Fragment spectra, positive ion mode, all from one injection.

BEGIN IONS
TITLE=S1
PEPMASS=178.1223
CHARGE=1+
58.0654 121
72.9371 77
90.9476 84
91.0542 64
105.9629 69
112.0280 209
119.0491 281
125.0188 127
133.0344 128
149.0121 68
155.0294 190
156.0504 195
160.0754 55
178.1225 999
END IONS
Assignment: Best ion formula, uncertain: C11H16NO+. Eluted at 121 s.

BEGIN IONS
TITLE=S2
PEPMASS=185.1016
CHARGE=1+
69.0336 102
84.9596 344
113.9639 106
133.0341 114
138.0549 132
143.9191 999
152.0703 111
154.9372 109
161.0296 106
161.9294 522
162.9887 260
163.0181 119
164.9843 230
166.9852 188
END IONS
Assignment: Best ion formula, uncertain: C6H17O6+. This ion alone may not settle the call. Much of the strong signal is not assigned to this ion. Eluted at 121 s.

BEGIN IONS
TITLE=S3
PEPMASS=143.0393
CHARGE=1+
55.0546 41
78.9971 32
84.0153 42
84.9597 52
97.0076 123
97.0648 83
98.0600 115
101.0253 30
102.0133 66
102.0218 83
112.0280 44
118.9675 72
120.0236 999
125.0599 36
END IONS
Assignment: By mass alone: 98.0600 C5H8NO+, 97.0648 C6H9O+. Eluted at 121 s.

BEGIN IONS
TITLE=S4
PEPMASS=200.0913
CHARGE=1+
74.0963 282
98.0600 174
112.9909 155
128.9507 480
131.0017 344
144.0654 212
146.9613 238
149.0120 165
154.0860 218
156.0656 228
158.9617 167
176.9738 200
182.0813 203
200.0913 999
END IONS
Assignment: Composition C9H14NO4+; not identified further. This scan alone may not settle the call. Eluted at 122 s.

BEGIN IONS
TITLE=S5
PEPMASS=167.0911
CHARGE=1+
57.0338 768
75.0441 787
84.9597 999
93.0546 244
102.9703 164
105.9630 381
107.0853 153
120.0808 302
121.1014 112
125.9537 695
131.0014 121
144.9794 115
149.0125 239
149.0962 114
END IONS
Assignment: By mass alone: 93.0546 C3H9O3+, 75.0441 C3H7O2+. Eluted at 122 s.

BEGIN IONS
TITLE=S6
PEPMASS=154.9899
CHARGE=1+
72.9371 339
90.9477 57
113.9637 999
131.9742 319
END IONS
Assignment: Likely inorganic or metal-containing ion. Eluted at 124 s.

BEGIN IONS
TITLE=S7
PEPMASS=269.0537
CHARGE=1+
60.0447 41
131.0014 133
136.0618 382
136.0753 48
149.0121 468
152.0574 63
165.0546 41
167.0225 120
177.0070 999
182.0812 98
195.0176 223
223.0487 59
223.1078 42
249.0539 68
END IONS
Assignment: Likely metal adduct ion. This scan alone may not settle the call. Eluted at 124 s.

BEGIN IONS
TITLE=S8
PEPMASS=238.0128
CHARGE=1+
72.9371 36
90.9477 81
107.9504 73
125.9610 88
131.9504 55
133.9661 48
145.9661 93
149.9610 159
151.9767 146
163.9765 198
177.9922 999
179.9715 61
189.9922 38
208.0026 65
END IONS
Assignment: Likely inorganic or metal-containing ion. Eluted at 125 s.

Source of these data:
Sample origin: Pan troglodytes
Mass spectrometer: Q Exactive
Extract: 50% methanol
Method: LC-MS/MS, Q Exactive, DDA
Material: feces
Title: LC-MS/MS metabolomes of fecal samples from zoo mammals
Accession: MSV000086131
